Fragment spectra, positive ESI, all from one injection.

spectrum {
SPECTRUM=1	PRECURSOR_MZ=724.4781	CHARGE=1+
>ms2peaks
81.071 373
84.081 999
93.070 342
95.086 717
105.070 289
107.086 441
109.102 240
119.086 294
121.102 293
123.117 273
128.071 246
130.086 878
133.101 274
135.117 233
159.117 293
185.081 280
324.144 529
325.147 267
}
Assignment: Low-mass fragments fit 159.117 C12H15+, 135.117 C10H15+, 133.101 C10H13+, 130.086 C6H12NO2+, 128.071 C6H10NO2+, 123.117 C9H15+, 121.102 C9H13+, 119.086 C9H11+, 109.102 C8H13+, 107.086 C8H11+, 105.070 C8H9+, 95.086 C7H11+, 93.070 C7H9+. Formula: undetermined. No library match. Elutes at 11.2 min.

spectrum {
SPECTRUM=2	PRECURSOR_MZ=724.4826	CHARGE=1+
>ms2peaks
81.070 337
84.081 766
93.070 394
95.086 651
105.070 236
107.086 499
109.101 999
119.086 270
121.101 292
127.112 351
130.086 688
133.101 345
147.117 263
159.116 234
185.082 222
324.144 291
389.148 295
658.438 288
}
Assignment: Low-mass fragments fit 147.117 C11H15+, 133.101 C10H13+, 130.086 C6H12NO2+, 127.112 C8H15O+, 121.101 C9H13+, 119.086 C9H11+, 109.101 C8H13+, 107.086 C8H11+, 105.070 C8H9+, 95.086 C7H11+, 93.070 C7H9+, 84.081 C5H10N+, 81.070 C6H9+. Commonly read as 84.081 (lysine or pipecolate immonium), though other structures fit. Formula: undetermined. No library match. Elutes at 11.9 min.

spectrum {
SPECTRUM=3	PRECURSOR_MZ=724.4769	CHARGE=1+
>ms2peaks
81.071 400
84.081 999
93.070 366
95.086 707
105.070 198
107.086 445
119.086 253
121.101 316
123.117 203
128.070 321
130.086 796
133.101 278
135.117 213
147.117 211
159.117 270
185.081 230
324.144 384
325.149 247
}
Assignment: Low-mass fragments fit 159.117 C12H15+, 135.117 C10H15+, 133.101 C10H13+, 130.086 C6H12NO2+, 128.070 C6H10NO2+, 123.117 C9H15+, 121.101 C9H13+, 119.086 C9H11+, 107.086 C8H11+, 105.070 C8H9+, 95.086 C7H11+, 93.070 C7H9+, 84.081 C5H10N+. Commonly read as 84.081 (lysine or pipecolate immonium), though other structures fit. Ranked ion formulas (unconfirmed): C43H66NO8+ (score 0.16, explains 86%). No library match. Elutes at 11.3 min.

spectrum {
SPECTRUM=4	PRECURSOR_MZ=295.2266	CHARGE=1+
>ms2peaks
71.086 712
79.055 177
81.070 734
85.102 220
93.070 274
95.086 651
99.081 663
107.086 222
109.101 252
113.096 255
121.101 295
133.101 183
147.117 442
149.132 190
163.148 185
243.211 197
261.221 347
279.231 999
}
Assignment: Ion formula C18H31O3+; adduct and structure open. (p = 1.00). Elutes at 11.4 min.
Fragment ions: 71.086 C5H11+ | 79.055 C6H7+ | 81.070 C6H9+ | 85.102 C6H13+ | 93.070 C7H9+ | 95.086 C7H11+ | 99.081 C6H11O+ | 107.086 C8H11+ | 109.101 C8H13+ | 113.096 C7H13O+ | 121.101 C9H13+ | 133.101 C10H13+ | 147.117 C11H15+ | 149.132 C11H17+ | 163.148 C12H19+

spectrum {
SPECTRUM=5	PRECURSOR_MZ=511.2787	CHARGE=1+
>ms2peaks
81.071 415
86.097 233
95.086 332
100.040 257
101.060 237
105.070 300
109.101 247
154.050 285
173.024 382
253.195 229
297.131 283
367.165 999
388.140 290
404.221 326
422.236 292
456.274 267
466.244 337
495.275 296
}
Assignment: Ion C29H39N2O6+, likely [M+H]+ of C29H38N2O6; structure open. This scan alone may not settle the call. (p = 0.77). Elutes at 11.3 min.
Fragment ions: 81.071 C6H9+ | 86.097 C5H12N+ | 95.086 C7H11+ | 100.040 C4H6NO2+ | 101.060 C5H9O2+ | 105.070 C8H9+ | 109.101 C8H13+ | 154.050 C7H8NO3+ | 253.195 C19H25+ | 367.165 C21H23N2O4+ | 404.221 C23H32O6+• | 422.236 C29H30N2O+• | 456.274 C27H38NO5+

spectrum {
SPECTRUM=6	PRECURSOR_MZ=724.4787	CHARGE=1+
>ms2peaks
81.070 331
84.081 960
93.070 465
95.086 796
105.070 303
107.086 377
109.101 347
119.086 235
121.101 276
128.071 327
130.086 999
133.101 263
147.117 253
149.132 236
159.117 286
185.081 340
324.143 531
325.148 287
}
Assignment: Low-mass fragments fit 159.117 C12H15+, 149.132 C11H17+, 147.117 C11H15+, 133.101 C10H13+, 130.086 C6H12NO2+, 128.071 C6H10NO2+, 121.101 C9H13+, 119.086 C9H11+, 109.101 C8H13+, 107.086 C8H11+, 105.070 C8H9+, 95.086 C7H11+, 93.070 C7H9+, 84.081 C5H10N+, 81.070 C6H9+. Commonly read as 84.081 (lysine or pipecolate immonium), though other structures fit. Formula: undetermined. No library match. Elutes at 11.4 min.

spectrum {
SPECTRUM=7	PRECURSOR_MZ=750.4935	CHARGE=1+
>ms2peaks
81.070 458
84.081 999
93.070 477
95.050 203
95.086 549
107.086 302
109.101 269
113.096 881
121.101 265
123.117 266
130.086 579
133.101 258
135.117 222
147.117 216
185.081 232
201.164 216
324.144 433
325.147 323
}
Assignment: Ranked ion formulas (unconfirmed): C45H68NO8+ (score 0.65, explains 96%). Top candidate: [M+H]+ of C45H67NO8. Assuming C45H68NO8+: main product ions: 324.144 C16H22NO6+, 201.164 C15H21+, 185.081 C9H13O4+, 147.117 C11H15+, 135.117 C10H15+, 133.101 C10H13+, 130.086 C6H12NO2+, 123.117 C9H15+, 121.101 C9H13+, 113.096 C7H13O+, 109.101 C8H13+, 107.086 C8H11+, 95.086 C7H11+, 95.050 C6H7O+, 93.070 C7H9+, 84.081 C5H10N+, 81.070 C6H9+. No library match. Elutes at 11.7 min.

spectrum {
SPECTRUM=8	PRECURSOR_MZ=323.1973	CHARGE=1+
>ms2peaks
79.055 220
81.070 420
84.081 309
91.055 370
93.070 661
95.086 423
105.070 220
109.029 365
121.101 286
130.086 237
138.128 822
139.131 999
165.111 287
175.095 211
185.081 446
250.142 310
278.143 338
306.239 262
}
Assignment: Low-mass fragments fit 138.128 C9H16N+, 130.086 C6H12NO2+, 121.101 C9H13+, 109.029 C6H5O2+, 105.070 C8H9+, 95.086 C7H11+, 93.070 C7H9+, 91.055 C7H7+, 84.081 C5H10N+, 81.070 C6H9+, 79.055 C6H7+. Commonly read as 91.055 (benzyl or tropylium), 84.081 (lysine or pipecolate immonium), though other structures fit. Formula: undetermined. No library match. Elutes at 11.4 min.

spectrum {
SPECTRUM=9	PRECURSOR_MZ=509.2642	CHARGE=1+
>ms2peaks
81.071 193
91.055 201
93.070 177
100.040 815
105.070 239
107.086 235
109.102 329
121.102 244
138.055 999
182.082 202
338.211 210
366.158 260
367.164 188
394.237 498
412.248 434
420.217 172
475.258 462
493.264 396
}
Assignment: Ion C29H37N2O6+, likely [M+H]+ of C29H36N2O6; structure open. (p = 0.84). Elutes at 11.3 min.
Fragment ions: 81.071 C6H9+ | 91.055 C7H7+ | 93.070 C7H9+ | 100.040 C4H6NO2+ | 105.070 C8H9+ | 107.086 C8H11+ | 109.102 C8H13+ | 121.102 C9H13+ | 138.055 C7H8NO2+ | 182.082 C9H12NO3+ | 338.211 C22H28NO2+ | 366.158 C21H22N2O4+• | 394.237 C25H32NO3+ | 412.248 C25H34NO4+ | 420.217 C26H30NO4+

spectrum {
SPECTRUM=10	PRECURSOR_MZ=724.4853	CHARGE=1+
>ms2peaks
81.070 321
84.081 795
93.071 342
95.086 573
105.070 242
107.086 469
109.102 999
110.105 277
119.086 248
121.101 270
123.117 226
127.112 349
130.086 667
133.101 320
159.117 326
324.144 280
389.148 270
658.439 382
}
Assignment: Low-mass fragments fit 159.117 C12H15+, 133.101 C10H13+, 130.086 C6H12NO2+, 127.112 C8H15O+, 123.117 C9H15+, 121.101 C9H13+, 119.086 C9H11+, 109.102 C8H13+, 107.086 C8H11+, 105.070 C8H9+, 95.086 C7H11+, 84.081 C5H10N+, 81.070 C6H9+. Commonly read as 84.081 (lysine or pipecolate immonium), though other structures fit. Formula: undetermined. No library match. Elutes at 11.8 min.

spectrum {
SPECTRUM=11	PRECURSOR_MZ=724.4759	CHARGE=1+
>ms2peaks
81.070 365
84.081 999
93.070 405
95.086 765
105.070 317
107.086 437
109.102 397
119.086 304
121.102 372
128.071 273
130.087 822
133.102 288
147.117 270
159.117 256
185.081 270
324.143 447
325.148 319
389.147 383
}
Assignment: Low-mass fragments fit 159.117 C12H15+, 147.117 C11H15+, 133.102 C10H13+, 130.087 C6H12NO2+, 128.071 C6H10NO2+, 121.102 C9H13+, 119.086 C9H11+, 109.102 C8H13+, 107.086 C8H11+, 105.070 C8H9+, 95.086 C7H11+, 93.070 C7H9+, 84.081 C5H10N+, 81.070 C6H9+. Commonly read as 84.081 (lysine or pipecolate immonium), though other structures fit. Formula: undetermined. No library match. Elutes at 11.6 min.

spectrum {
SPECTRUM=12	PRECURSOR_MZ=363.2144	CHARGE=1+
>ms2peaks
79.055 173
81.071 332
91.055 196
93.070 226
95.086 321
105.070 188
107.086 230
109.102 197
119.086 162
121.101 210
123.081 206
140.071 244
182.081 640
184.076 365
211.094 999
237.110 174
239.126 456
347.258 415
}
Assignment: Low-mass fragments fit 140.071 C7H10NO2+, 123.081 C8H11O+, 121.101 C9H13+, 119.086 C9H11+, 109.102 C8H13+, 107.086 C8H11+, 105.070 C8H9+, 95.086 C7H11+, 93.070 C7H9+, 91.055 C7H7+. Commonly read as 91.055 (benzyl or tropylium), though other structures fit. Formula: undetermined. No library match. Elutes at 11.3 min.

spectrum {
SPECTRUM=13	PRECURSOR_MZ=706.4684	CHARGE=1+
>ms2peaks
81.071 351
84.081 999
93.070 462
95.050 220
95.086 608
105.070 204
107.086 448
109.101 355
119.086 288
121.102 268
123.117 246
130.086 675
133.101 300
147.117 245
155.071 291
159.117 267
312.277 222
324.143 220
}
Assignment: Low-mass fragments fit 159.117 C12H15+, 155.071 C8H11O3+, 147.117 C11H15+, 133.101 C10H13+, 130.086 C6H12NO2+, 123.117 C9H15+, 121.102 C9H13+, 119.086 C9H11+, 109.101 C8H13+, 107.086 C8H11+, 105.070 C8H9+, 95.086 C7H11+, 95.050 C6H7O+, 93.070 C7H9+. Formula: undetermined. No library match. Elutes at 11.5 min.

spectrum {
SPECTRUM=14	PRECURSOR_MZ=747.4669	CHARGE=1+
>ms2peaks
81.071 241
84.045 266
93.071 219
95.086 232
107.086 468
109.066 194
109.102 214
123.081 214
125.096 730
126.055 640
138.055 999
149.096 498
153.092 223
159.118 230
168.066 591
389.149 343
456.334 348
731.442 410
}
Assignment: Best ion formula, uncertain: C40H68NaO11+. Another ion of the same compound would help confirm this. (p = 0.78). Elutes at 12.0 min.
Fragment ions: 81.071 C6H9+ | 93.071 C7H9+ | 95.086 C7H11+ | 107.086 C8H11+ | 109.066 C7H9O+ | 109.102 C8H13+ | 123.081 C8H11O+ | 125.096 C8H13O+ | 149.096 C10H13O+ | 153.092 C9H13O2+ | 159.118 C12H15+

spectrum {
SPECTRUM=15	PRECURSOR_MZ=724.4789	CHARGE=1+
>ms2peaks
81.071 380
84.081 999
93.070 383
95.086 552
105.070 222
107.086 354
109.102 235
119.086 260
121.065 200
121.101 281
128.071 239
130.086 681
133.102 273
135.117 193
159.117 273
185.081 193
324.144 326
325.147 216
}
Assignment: Low-mass fragments fit 159.117 C12H15+, 135.117 C10H15+, 133.102 C10H13+, 130.086 C6H12NO2+, 128.071 C6H10NO2+, 121.101 C9H13+, 121.065 C8H9O+, 119.086 C9H11+, 109.102 C8H13+, 107.086 C8H11+, 105.070 C8H9+, 95.086 C7H11+, 93.070 C7H9+, 84.081 C5H10N+. Commonly read as 84.081 (lysine or pipecolate immonium), though other structures fit. Ranked ion formulas (unconfirmed): C43H66NO8+ (score 0.29, explains 94%). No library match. Elutes at 11.5 min.

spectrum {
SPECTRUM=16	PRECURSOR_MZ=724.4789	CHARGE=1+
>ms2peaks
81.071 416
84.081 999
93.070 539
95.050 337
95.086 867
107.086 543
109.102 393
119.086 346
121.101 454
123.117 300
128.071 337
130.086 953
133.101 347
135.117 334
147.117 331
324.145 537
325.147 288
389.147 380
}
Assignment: Low-mass fragments fit 147.117 C11H15+, 135.117 C10H15+, 133.101 C10H13+, 130.086 C6H12NO2+, 128.071 C6H10NO2+, 123.117 C9H15+, 121.101 C9H13+, 119.086 C9H11+, 109.102 C8H13+, 107.086 C8H11+, 95.086 C7H11+, 95.050 C6H7O+, 93.070 C7H9+. Formula: undetermined. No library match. Elutes at 12.0 min.

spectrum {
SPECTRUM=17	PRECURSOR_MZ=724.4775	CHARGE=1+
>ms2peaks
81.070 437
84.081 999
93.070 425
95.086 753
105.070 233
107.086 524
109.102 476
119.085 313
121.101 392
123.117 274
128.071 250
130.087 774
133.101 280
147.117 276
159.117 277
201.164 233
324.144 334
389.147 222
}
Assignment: Low-mass fragments fit 159.117 C12H15+, 147.117 C11H15+, 133.101 C10H13+, 130.087 C6H12NO2+, 128.071 C6H10NO2+, 123.117 C9H15+, 121.101 C9H13+, 119.085 C9H11+, 109.102 C8H13+, 107.086 C8H11+, 105.070 C8H9+, 95.086 C7H11+, 93.070 C7H9+, 81.070 C6H9+. Formula: undetermined. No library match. Elutes at 12.0 min.

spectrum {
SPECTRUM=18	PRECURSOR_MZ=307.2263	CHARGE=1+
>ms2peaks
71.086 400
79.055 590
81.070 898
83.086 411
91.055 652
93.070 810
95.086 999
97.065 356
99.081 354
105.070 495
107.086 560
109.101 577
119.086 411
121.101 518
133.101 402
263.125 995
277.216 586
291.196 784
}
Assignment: A weak lead: MG 16:3, C19H32O4, [M+H-H2O]+. (p = 0.55). Elutes at 11.6 min.
Fragment ions: 71.086 C5H11+ | 79.055 C6H7+ | 81.070 C6H9+ | 83.086 C6H11+ | 91.055 C7H7+ | 93.070 C7H9+ | 95.086 C7H11+ | 97.065 C6H9O+ | 99.081 C6H11O+ | 105.070 C8H9+ | 107.086 C8H11+ | 109.101 C8H13+ | 119.086 C9H11+ | 121.101 C9H13+ | 133.101 C10H13+ | 277.216 C18H29O2+ | 291.196 C18H27O3+

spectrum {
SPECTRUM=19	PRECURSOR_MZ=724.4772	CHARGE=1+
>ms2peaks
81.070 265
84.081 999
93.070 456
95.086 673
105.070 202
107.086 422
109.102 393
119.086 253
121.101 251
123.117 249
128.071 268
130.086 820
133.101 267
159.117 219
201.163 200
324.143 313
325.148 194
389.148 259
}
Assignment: Low-mass fragments fit 159.117 C12H15+, 133.101 C10H13+, 130.086 C6H12NO2+, 128.071 C6H10NO2+, 123.117 C9H15+, 121.101 C9H13+, 119.086 C9H11+, 109.102 C8H13+, 107.086 C8H11+, 105.070 C8H9+, 95.086 C7H11+, 93.070 C7H9+, 84.081 C5H10N+, 81.070 C6H9+. Commonly read as 84.081 (lysine or pipecolate immonium), though other structures fit. Formula: undetermined. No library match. Elutes at 11.6 min.

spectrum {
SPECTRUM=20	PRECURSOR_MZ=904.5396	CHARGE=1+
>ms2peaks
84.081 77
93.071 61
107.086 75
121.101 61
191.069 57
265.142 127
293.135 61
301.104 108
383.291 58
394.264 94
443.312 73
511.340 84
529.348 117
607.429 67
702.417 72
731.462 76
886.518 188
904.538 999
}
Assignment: Formula: undetermined. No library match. Elutes at 11.7 min.

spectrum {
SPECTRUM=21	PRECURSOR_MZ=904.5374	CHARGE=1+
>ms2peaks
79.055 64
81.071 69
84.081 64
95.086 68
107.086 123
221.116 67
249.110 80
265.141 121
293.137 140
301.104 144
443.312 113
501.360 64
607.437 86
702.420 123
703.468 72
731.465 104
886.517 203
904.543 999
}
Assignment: Low-mass fragments fit 107.086 C8H11+, 95.086 C7H11+, 84.081 C5H10N+, 79.055 C6H7+. Commonly read as 84.081 (lysine or pipecolate immonium), though other structures fit. Formula: undetermined. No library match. Elutes at 12.0 min.

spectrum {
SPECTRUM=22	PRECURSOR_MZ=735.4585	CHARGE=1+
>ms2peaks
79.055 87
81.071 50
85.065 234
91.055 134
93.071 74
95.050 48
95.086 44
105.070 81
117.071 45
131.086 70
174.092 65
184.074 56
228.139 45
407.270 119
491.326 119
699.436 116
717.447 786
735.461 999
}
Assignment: Low-mass fragments fit 131.086 C10H11+, 105.070 C8H9+, 95.050 C6H7O+, 91.055 C7H7+, 85.065 C5H9O+. Commonly read as 91.055 (benzyl or tropylium), though other structures fit. Formula: undetermined. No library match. Elutes at 11.7 min.

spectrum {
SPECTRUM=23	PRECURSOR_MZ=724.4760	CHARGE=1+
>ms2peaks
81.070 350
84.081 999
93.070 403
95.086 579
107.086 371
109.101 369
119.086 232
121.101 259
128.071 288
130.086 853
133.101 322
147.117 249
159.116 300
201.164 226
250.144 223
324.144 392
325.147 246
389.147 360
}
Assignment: Low-mass fragments fit 147.117 C11H15+, 133.101 C10H13+, 130.086 C6H12NO2+, 128.071 C6H10NO2+, 121.101 C9H13+, 119.086 C9H11+, 109.101 C8H13+, 107.086 C8H11+, 95.086 C7H11+, 93.070 C7H9+, 84.081 C5H10N+. Commonly read as 84.081 (lysine or pipecolate immonium), though other structures fit. Formula: undetermined. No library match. Elutes at 11.6 min.

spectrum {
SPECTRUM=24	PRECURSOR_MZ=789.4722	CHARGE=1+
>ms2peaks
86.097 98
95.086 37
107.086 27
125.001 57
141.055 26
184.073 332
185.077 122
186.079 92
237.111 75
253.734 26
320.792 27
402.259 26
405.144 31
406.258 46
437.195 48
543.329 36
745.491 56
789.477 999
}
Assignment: Low-mass fragments fit 141.055 C7H9O3+, 107.086 C8H11+. Formula: undetermined. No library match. Elutes at 11.5 min.

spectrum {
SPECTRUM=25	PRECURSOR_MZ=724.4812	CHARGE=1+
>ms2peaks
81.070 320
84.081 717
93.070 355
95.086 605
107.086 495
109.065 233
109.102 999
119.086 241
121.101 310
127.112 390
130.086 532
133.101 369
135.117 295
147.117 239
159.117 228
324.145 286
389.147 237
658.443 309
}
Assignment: Low-mass fragments fit 159.117 C12H15+, 147.117 C11H15+, 135.117 C10H15+, 133.101 C10H13+, 130.086 C6H12NO2+, 127.112 C8H15O+, 121.101 C9H13+, 119.086 C9H11+, 109.102 C8H13+, 109.065 C7H9O+, 107.086 C8H11+, 95.086 C7H11+, 93.070 C7H9+, 81.070 C6H9+. Formula: undetermined. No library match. Elutes at 11.8 min.

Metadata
Acquired on: Q Exactive
Run type: medium control
Extract: methanol
Medium: YMS
Data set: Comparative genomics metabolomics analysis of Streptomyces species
